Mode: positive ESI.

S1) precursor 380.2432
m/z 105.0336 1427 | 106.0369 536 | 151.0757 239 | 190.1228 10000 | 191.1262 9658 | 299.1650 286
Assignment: Ion formula probably C21H34NO5+. Estimated probability 0.82. Retention time: 7.2 min.
Fragment ions: m/z 105.0336 C7H5O+; m/z 190.1228 C12H16NO+ loss of C9H18O4

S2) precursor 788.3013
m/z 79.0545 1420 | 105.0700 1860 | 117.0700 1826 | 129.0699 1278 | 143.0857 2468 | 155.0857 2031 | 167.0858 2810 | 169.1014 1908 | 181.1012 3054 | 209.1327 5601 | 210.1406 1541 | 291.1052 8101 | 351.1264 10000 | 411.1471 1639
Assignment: By mass alone: 169.1014 C13H13+, 155.0857 C12H11+, 143.0857 C11H11+, 129.0699 C10H9+, 117.0700 C9H9+, 105.0700 C8H9+, 79.0545 C6H7+. Formula: undetermined. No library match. Retention time: 7.4 min.

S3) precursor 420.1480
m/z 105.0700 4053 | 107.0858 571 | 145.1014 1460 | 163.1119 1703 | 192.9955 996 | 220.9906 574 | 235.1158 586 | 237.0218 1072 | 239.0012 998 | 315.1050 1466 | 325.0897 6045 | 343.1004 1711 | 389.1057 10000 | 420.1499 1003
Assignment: Mass differences fit CH5N to 389.1057. Tentative formulas, best first: C21H26NO6S+ (score 0.83, explains 100%). Assuming C21H26NO6S+: fragments: 389.1057 C20H21O6S+, 343.1004 C19H19O4S+, 325.0897 C19H17O3S+, 315.1050 C18H19O3S+, 239.0012 C10H7O5S+, 237.0218 C11H9O4S+, 235.1158 C14H19OS+, 192.9955 C9H5O3S+, 163.1119 C11H15O+, 145.1014 C11H13+, 107.0858 C8H11+, 105.0700 C8H9+. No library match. Retention time: 7.5 min.

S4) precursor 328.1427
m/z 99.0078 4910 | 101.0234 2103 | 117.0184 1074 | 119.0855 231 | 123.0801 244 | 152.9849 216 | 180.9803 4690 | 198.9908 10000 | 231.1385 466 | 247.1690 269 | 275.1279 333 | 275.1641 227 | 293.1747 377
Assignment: Ion formula probably C12H26NO7S+. Estimated probability 0.56. Retention time: 7.6 min.
Fragment ions: m/z 99.0078 C4H3O3+; m/z 101.0234 C4H5O3+; m/z 117.0184 C4H5O4+; m/z 198.9908 C4H7O7S+ loss of C8H19N

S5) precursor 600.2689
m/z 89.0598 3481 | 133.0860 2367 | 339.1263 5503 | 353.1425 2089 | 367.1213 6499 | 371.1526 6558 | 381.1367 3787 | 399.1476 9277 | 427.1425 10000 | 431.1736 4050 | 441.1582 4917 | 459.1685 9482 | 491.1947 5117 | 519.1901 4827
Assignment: By mass alone: 89.0598 C4H9O2+. Possible markers: 89.0598 (polyethylene glycol unit). Formula: undetermined. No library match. Retention time: 7.6 min.

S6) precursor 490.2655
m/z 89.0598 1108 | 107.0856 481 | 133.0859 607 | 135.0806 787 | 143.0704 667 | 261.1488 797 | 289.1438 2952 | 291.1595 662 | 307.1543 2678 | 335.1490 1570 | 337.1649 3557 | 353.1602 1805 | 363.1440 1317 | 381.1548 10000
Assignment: By mass alone: 143.0704 C7H11O3+, 135.0806 C9H11O+, 89.0598 C4H9O2+. Formula: undetermined. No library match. Retention time: 7.7 min.

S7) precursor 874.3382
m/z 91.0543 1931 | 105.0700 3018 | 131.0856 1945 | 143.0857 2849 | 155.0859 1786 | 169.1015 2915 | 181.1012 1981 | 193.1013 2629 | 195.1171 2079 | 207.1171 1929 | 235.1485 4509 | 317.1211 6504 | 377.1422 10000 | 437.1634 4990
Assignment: By mass alone: 169.1015 C13H13+, 155.0859 C12H11+, 143.0857 C11H11+, 131.0856 C10H11+, 105.0700 C8H9+, 91.0543 C7H7+. Possible markers: 91.0543 (benzyl or tropylium). Formula: undetermined. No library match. Retention time: 7.8 min.

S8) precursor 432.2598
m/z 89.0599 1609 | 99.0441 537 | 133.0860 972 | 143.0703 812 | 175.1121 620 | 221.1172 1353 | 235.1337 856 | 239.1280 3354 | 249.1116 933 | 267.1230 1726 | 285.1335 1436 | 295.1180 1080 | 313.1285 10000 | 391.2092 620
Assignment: By mass alone: 143.0703 C7H11O3+, 99.0441 C5H7O2+, 89.0599 C4H9O2+. Possible markers: 89.0599 (polyethylene glycol unit). Tentative formulas, best first: C21H38NO8+ (score 0.14, explains 59%). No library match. Retention time: 7.8 min.

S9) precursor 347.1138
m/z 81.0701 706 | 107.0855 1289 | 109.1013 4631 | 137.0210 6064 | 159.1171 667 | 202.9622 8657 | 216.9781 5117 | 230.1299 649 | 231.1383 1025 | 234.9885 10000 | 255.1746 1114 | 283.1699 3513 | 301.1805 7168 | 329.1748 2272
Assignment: By mass alone: 159.1171 C12H15+, 109.1013 C8H13+, 107.0855 C8H11+, 81.0701 C6H9+. Formula: undetermined. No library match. Retention time: 8.1 min.

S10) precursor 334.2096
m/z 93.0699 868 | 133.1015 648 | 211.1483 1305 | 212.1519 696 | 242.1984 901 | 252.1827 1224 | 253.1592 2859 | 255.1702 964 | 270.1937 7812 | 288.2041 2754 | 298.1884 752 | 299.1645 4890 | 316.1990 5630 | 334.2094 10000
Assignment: Ion formula probably C20H29O4+. The selected precursor is its M+1 isotope peak. Retention time: 8.2 min.

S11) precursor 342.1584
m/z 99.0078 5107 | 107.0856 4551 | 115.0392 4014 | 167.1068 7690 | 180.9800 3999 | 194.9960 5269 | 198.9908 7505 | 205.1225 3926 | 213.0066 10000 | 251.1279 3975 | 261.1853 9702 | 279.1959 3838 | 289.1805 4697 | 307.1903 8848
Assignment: By mass alone: 115.0392 C5H7O3+, 107.0856 C8H11+, 99.0078 C4H3O3+. Formula: undetermined. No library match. Retention time: 8.2 min.

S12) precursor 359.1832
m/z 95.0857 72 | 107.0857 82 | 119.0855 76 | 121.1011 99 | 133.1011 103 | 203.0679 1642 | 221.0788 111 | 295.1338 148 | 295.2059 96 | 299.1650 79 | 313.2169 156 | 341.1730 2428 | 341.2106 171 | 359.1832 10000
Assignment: Ion formula probably C19H28NaO5+. Estimated probability 0.79. Retention time: 8.5 min.
Fragment ions: m/z 121.1011 C9H13+; m/z 203.0679 C10H12NaO3+ loss of C9H16O2; m/z 221.0788 C10H14NaO4+ loss of C9H14O; m/z 341.1730 C19H26NaO4+ loss of H2O; m/z 359.1832 C19H28NaO5+ precursor

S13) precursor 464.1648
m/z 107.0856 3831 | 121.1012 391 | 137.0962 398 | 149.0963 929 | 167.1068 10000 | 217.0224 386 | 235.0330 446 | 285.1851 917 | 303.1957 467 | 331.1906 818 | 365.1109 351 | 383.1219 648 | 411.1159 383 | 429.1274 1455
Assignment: Mass differences fit H2O + NH3 to 429.1274. By mass alone: 167.1068 C10H15O2+, 149.0963 C10H13O+, 107.0856 C8H11+. Formula: undetermined. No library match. Retention time: 8.7 min.

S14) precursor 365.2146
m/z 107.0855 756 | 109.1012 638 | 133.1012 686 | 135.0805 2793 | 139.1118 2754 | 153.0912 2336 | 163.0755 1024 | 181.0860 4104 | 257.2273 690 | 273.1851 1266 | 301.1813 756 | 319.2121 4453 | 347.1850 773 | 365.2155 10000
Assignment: By mass alone: 153.0912 C9H13O2+, 139.1118 C9H15O+, 135.0805 C9H11O+, 109.1012 C8H13+, 107.0855 C8H11+. Formula: undetermined. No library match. Retention time: 8.8 min.

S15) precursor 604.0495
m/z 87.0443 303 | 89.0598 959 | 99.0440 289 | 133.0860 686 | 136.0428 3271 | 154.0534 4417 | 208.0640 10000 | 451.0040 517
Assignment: By mass alone: 89.0598 C4H9O2+. Formula: undetermined. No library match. Retention time: 8.8 min.

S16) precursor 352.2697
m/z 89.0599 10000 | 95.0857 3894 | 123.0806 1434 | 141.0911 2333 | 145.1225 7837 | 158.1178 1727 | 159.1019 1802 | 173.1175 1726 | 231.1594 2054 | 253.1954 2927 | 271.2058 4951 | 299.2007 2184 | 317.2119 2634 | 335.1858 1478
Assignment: Likely formula C17H34O6 ([M+NH4]+, ion C17H38NO6+). A better scan would help confirm this. Estimated probability 0.92. Retention time: 9.3 min.
Fragment ions: m/z 89.0599 C4H9O2+; m/z 95.0857 C7H11+; m/z 123.0806 C8H11O+; m/z 141.0911 C8H13O2+; m/z 145.1225 C8H17O2+; m/z 158.1178 C8H16NO2+ loss of C9H22O4; m/z 159.1019 C8H15O3+ loss of C9H23NO3; m/z 173.1175 C9H17O3+ loss of C8H21NO3

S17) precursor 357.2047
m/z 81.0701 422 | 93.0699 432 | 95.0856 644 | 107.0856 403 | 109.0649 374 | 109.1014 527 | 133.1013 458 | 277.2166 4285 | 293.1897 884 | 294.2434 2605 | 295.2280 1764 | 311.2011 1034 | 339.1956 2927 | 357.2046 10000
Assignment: Ion formula probably C20H30NaO4+. Another ion of the same compound would help confirm this. Retention time: 9.4 min.

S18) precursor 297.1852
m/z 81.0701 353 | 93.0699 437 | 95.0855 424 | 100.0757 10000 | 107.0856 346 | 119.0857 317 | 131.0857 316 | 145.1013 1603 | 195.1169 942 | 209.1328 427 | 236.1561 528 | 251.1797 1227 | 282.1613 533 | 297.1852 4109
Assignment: Ion formula probably C20H25O2+. Some main peaks are unassigned, so the spectrum may be mixed. Retention time: 9.5 min.

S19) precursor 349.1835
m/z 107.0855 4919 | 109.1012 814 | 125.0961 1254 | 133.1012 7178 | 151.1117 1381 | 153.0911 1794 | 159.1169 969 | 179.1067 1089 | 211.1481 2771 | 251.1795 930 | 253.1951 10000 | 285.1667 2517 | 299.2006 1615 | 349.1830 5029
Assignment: Mass differences fit CH2O2 + H2O to 285.1667. Tentative formulas, best first: C20H29O3S+ (score 0.62, explains 100%). Assuming C20H29O3S+: assigned ions: 299.2006 C20H27O2+, 285.1667 C19H25S+, 253.1951 C19H25+, 251.1795 C19H23+, 211.1481 C16H19+, 179.1067 C11H15O2+, 159.1169 C12H15+, 153.0911 C9H13O2+, 151.1117 C10H15O+, 125.0961 C8H13O+, 109.1012 C8H13+, 107.0855 C8H11+. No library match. Retention time: 9.5 min.

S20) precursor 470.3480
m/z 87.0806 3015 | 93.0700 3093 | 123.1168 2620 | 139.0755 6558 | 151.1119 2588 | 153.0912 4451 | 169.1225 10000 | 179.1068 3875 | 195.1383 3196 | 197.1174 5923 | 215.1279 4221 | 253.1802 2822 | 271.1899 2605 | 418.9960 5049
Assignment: Ion formula probably C26H48NO6+. Estimated probability 0.63. Retention time: 9.5 min.
Fragment ions: m/z 87.0806 C5H11O+; m/z 93.0700 C7H9+; m/z 123.1168 C9H15+; m/z 139.0755 C8H11O2+; m/z 151.1119 C10H15O+; m/z 153.0912 C9H13O2+; m/z 169.1225 C10H17O2+; m/z 179.1068 C11H15O2+; m/z 195.1383 C12H19O2+; m/z 197.1174 C11H17O3+; m/z 215.1279 C11H19O4+; m/z 253.1802 C15H25O3+; m/z 271.1899 C15H27O4+ loss of C11H21NO2

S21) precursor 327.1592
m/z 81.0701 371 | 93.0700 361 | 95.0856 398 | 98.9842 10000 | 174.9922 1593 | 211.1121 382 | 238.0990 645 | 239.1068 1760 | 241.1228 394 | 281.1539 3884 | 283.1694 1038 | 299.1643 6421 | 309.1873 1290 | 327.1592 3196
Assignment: Ion formula probably C20H23O4+. Estimated probability 0.77. Retention time: 9.5 min.
Fragment ions: m/z 239.1068 C16H15O2+ loss of C4H8O2; m/z 281.1539 C19H21O2+ loss of CH2O2; m/z 283.1694 C19H23O2+ loss of CO2; m/z 299.1643 C19H23O3+ loss of CO; m/z 327.1592 C20H23O4+ precursor

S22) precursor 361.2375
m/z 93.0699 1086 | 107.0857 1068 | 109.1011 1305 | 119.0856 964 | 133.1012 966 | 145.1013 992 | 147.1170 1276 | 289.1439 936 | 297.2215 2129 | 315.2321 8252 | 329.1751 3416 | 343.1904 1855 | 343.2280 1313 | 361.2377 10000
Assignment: Likely formula C22H32O4 ([M+H]+, ion C22H33O4+). Estimated probability 0.83. Retention time: 9.6 min.
Fragment ions: m/z 93.0699 C7H9+; m/z 107.0857 C8H11+; m/z 109.1011 C8H13+; m/z 119.0856 C9H11+; m/z 145.1013 C11H13+; m/z 147.1170 C11H15+; m/z 289.1439 C17H21O4+ loss of C5H12; m/z 297.2215 C21H29O+ loss of CH2O2 + H2O; m/z 315.2321 C21H31O2+ loss of CH2O2; m/z 343.2280 C22H31O3+ loss of H2O; m/z 361.2377 C22H33O4+ precursor
Chance of each structure for C22H32O4 [M+H]+: CC(C(=O)O)C1CCC2C3CCC4CC5CCC4(C)C3(O5)C(=O)CC12C, p=42%; CC(C(=O)O)C1CCC2C3CCC4CC(=O)CCC4(C)C3C(=O)CC12C, p=7%; C=CC1(C)CC2=CCC3C(C)(C(=O)O)CCCC3(C)C2CC1OC(C)=O, p=3%; C=C1OCCC12CCC1(O2)C(C)CC(C)C2C3(C)CCCC21COC3=O, p=3%; none of these, p=45%

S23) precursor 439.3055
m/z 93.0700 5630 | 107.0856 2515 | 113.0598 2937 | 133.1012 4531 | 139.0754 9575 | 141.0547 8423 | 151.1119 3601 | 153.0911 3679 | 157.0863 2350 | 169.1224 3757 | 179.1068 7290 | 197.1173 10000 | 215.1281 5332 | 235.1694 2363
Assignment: Ion formula probably C25H43O6+. Estimated probability 0.85. Retention time: 9.7 min.
Fragment ions: m/z 93.0700 C7H9+; m/z 107.0856 C8H11+; m/z 113.0598 C6H9O2+; m/z 139.0754 C8H11O2+; m/z 141.0547 C7H9O3+; m/z 151.1119 C10H15O+; m/z 153.0911 C9H13O2+; m/z 157.0863 C8H13O3+; m/z 169.1224 C10H17O2+; m/z 179.1068 C11H15O2+; m/z 197.1173 C11H17O3+; m/z 215.1281 C11H19O4+; m/z 235.1694 C15H23O2+
Chance of each structure for C25H42O6 [M+H]+: Herboxidiene, COC(C(C)O)C(C)C1OC1(C)CC(C)C=CC=C(C)C1OC(CC(=O)O)CCC1C, p=20%; COC1C(C)OC(C)(CC(C)C=CC=C(C)C2OC(CC(=O)O)CCC2C)C(O)C1C, p=5%; none of these, p=75%

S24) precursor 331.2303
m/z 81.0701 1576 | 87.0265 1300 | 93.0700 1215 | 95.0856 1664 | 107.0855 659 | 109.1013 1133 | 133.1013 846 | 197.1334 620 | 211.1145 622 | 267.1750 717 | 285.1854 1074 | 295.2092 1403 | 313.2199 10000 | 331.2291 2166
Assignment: Likely formula C18H34O3S ([M+H]+, ion C18H35O3S+). Estimated probability 0.79. Retention time: 9.9 min.
Fragment ions: m/z 81.0701 C6H9+; m/z 87.0265 C4H7S+; m/z 93.0700 C7H9+; m/z 95.0856 C7H11+; m/z 107.0855 C8H11+; m/z 109.1013 C8H13+; m/z 295.2092 C18H31OS+ loss of 2 H2O; m/z 313.2199 C18H33O2S+ loss of H2O; m/z 331.2291 C18H35O3S+ precursor
Chance of each structure for C18H34O3S [M+H]+: O=C(O)CCCCCCCC1CCC(CCCCCCO)S1 (in silico), p=7%; 8-[3-[(2R)-2-hydroxyoctyl]thiiran-2-yl]octanoic acid, CCCCCCC(O)CC1SC1CCCCCCCC(=O)O, p=4%; none of these, p=89%

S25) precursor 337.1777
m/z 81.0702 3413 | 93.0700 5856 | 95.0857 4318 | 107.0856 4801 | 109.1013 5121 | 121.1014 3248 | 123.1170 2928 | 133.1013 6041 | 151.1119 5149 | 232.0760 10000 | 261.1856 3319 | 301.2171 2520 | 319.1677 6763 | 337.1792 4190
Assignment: Ion formula C20H26NaO3+; adduct and structure open. Another ion of the same compound would help confirm this. Estimated probability 0.94. Retention time: 10.0 min.
Fragment ions: m/z 81.0702 C6H9+; m/z 93.0700 C7H9+; m/z 95.0857 C7H11+; m/z 107.0856 C8H11+; m/z 109.1013 C8H13+; m/z 121.1014 C9H13+; m/z 123.1170 C9H15+; m/z 151.1119 C10H15O+ loss of C10H11NaO2; m/z 261.1856 C17H25O2+ loss of C3HNaO; m/z 319.1677 C20H24NaO2+ loss of H2O; m/z 337.1792 C20H26NaO3+ precursor

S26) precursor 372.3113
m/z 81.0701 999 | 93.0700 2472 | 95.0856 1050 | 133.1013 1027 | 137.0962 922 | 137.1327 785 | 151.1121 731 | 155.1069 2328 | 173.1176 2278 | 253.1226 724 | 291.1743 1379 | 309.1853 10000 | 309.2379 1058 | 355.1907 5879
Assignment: Ion formula probably C21H42NO4+. Some main peaks are unassigned, so the spectrum may be mixed. Retention time: 10.1 min.

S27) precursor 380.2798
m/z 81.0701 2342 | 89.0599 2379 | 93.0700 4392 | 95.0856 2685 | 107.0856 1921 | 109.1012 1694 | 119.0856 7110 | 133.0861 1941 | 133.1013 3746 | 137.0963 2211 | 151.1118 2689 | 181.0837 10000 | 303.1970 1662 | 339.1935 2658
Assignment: Likely formula C22H34O4 ([M+NH4]+, ion C22H38NO4+). Estimated probability 0.91. Retention time: 10.2 min.
Fragment ions: m/z 81.0701 C6H9+; m/z 93.0700 C7H9+; m/z 95.0856 C7H11+; m/z 107.0856 C8H11+; m/z 109.1012 C8H13+; m/z 119.0856 C9H11+; m/z 137.0963 C9H13O+; m/z 151.1118 C10H15O+

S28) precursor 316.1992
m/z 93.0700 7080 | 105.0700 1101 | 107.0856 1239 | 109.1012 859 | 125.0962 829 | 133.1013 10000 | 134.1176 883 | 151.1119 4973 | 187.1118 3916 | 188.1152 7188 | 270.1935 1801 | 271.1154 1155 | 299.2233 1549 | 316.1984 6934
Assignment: [M+H]+ of C20H26O3; a weak lead is CC(C)c1ccc2c(c1)C(=O)CC1C(C)(C(=O)O)CCCC21C or something close to it. The selected precursor is its M+1 isotope peak. Estimated probability 0.58. Retention time: 10.2 min.

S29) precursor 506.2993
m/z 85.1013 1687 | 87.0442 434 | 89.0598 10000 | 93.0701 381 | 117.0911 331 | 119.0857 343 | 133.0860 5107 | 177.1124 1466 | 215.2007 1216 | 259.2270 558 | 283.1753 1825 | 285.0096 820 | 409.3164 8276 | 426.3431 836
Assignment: By mass alone: 89.0598 C4H9O2+, 85.1013 C6H13+. Possible markers: 89.0598 (polyethylene glycol unit). Formula: undetermined. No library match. Retention time: 10.3 min.

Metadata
Source given for the study: environmental samples
Instrument: Q Exactive
Study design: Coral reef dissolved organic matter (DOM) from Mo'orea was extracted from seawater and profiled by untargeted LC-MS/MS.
Method: Q Exactive LC-MS/MS, PPL extract
Material: seawater DOM (PPL extract)
Setting: coral reef, Mo'orea
Data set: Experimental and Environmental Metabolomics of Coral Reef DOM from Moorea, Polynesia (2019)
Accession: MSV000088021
